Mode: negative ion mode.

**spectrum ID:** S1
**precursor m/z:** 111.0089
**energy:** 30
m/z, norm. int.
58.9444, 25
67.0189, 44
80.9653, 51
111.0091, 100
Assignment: Likely formula C5H4O3 ([M-H]-, ion C5H3O3-). The spectrum may be mixed. Observed at 3.5 min.

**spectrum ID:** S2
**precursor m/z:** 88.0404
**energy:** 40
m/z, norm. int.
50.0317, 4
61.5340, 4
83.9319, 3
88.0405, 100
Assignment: Tentative composition C3H6NO2-. Possibly formed in the source. Observed at 3.9 min.

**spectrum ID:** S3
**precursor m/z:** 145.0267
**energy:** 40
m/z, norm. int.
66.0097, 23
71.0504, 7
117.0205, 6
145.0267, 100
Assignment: Likely formula C5H2N6 ([M-H]-, ion C5HN6-). Observed at 3.5 min.

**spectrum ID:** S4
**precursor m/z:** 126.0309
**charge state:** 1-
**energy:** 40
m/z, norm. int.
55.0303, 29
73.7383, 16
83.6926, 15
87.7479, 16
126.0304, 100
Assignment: Tentative composition C4H4N3O2-. A better scan would help confirm this. Observed at 3.8 min.

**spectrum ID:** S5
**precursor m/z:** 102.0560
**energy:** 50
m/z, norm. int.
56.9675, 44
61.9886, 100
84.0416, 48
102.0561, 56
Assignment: Tentative composition C4H8NO2-. Much of the strong signal is not assigned to this ion. The spectrum may be mixed. Observed at 3.9 min.

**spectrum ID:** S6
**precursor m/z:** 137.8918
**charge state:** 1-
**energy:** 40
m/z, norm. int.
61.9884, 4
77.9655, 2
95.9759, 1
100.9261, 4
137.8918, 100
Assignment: Likely inorganic or metal-containing ion. Observed at 3.5 min.

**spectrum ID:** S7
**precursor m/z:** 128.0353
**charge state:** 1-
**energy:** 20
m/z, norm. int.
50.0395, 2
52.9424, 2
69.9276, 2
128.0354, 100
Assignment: Tentative composition C5H6NO3-. Another ion of the same compound would help confirm this. Observed at 3.5 min.

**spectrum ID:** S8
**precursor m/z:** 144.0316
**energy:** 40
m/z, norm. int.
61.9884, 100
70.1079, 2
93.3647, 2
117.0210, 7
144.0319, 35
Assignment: Tentative composition C6H2N5-. Much of the strong signal is not assigned to this ion. The spectrum may be mixed. Observed at 3.8 min.

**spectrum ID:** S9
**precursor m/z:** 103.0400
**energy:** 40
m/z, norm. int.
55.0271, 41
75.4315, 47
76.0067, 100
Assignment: Ion formula C4H7O3-; adduct and structure open. A better scan would help confirm this. Much of the strong signal is not assigned to this ion. Observed at 3.8 min.

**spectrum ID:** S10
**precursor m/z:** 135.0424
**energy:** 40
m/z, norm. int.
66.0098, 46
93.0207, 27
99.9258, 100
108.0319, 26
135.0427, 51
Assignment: Likely formula C4H4N6 ([M-H]-, ion C4H3N6-). The spectrum may be mixed. Observed at 3.5 min.

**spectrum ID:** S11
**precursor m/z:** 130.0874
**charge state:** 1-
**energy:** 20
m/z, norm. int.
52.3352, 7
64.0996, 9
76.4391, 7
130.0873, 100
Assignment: Ion formula C6H12NO2-; adduct and structure open. A better scan would help confirm this. Observed at 3.8 min.

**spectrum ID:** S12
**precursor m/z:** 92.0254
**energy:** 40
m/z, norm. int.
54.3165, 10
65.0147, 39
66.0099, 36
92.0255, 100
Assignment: Likely formula C4H3N3 ([M-H]-, ion C4H2N3-). The spectrum may be mixed. Observed at 3.8 min.
Annotated peaks: m/z 92.0255 C4H2N3- precursor; m/z 65.0147 C3HN2- (HCN lost)

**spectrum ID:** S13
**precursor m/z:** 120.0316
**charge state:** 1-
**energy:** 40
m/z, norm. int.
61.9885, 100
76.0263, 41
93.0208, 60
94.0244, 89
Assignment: Tentative composition C4H2N5-. A better scan would help confirm this. Much of the strong signal is not assigned to this ion. Observed at 4.0 min.

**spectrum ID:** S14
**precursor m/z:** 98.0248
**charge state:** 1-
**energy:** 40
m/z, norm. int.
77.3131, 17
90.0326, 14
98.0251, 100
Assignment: Tentative composition C4H4NO2-. Another ion of the same compound would help confirm this. Observed at 3.8 min.

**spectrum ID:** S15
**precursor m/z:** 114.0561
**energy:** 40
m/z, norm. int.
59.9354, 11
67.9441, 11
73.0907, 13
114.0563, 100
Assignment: Ion formula C5H8NO2-; adduct and structure open. A better scan would help confirm this. Observed at 4.0 min.

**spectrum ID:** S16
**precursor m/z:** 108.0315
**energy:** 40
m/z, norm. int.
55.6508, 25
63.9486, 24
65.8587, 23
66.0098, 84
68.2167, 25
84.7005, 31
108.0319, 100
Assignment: Likely formula C3H3N5 ([M-H]-, ion C3H2N5-). Observed at 3.8 min.

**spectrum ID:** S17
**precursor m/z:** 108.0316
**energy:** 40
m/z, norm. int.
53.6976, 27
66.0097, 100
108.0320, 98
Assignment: Ion formula C3H2N5-; adduct and structure open. Possibly formed in the source. Observed at 3.5 min.

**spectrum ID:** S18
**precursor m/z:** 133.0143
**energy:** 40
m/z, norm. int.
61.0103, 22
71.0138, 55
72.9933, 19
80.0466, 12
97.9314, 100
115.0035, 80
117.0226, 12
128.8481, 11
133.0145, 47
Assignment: Ion formula C4H5O5-; adduct and structure open. The spectrum may be mixed. Observed at 3.5 min.

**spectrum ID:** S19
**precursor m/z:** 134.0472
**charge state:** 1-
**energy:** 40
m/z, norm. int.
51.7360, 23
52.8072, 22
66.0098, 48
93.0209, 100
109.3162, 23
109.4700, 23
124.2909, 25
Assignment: Ion formula C5H4N5-; adduct and structure open. A better scan would help confirm this. Observed at 3.6 min.

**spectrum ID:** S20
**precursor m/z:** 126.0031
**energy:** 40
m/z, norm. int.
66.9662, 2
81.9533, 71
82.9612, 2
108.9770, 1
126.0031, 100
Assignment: Likely inorganic or metal-containing ion. Observed at 4.0 min.

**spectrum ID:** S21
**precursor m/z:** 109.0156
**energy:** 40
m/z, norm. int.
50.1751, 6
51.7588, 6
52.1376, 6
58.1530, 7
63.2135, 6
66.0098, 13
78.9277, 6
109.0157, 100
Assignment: Ion formula C3HN4O-; adduct and structure open. A better scan would help confirm this. Observed at 3.8 min.

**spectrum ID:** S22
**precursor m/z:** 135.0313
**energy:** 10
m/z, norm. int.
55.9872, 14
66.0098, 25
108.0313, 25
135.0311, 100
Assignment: Tentative composition C5H3N4O-. The spectrum may be mixed. Observed at 3.6 min.

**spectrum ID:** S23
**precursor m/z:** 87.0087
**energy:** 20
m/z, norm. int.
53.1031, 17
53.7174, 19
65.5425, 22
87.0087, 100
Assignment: Tentative composition C3H3O3-. Another ion of the same compound would help confirm this. Observed at 4.0 min.

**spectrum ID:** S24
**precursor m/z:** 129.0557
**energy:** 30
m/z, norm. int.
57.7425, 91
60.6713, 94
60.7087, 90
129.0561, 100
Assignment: Tentative composition C6H9O3-. A better scan would help confirm this. Much of the strong signal is not assigned to this ion. The spectrum may be mixed. Observed at 3.9 min.

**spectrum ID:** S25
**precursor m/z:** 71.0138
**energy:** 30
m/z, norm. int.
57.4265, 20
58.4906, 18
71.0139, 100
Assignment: Ion formula C3H3O2-; adduct and structure open. Possibly formed in the source. Observed at 4.0 min.

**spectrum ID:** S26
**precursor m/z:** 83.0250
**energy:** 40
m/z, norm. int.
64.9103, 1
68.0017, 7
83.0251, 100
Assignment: Likely formula C3H4N2O ([M-H]-, ion C3H3N2O-). A better scan would help confirm this. Observed at 3.9 min.
Annotated peaks: m/z 83.0251 C3H3N2O- precursor; m/z 68.0017 C2N2O-•

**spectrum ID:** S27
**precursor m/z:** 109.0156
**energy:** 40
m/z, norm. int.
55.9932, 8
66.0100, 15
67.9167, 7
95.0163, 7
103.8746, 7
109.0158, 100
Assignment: Tentative composition C3HN4O-. Observed at 3.6 min.

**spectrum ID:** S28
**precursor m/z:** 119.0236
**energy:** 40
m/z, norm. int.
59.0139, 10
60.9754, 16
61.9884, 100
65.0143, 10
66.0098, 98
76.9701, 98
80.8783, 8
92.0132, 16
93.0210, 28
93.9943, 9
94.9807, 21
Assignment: Small ions: 59.0139 C2H3O2-. The spectrum may be mixed. Observed at 3.5 min.

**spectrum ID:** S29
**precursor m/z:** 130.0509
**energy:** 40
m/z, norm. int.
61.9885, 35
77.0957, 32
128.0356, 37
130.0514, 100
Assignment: Ion formula C5H8NO3-; adduct and structure open. The spectrum may be mixed. Observed at 4.0 min.

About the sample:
Acquired on: Thermo Orbitrap Exploris 120
Run details: run type: pooled QC; method: QC scan range m/z 70-160; chromatography: HILIC; Atlantis Premier BEH Z-HILIC Column (2.1 × 100 mm, 1.7 μm); material: Colon
Project: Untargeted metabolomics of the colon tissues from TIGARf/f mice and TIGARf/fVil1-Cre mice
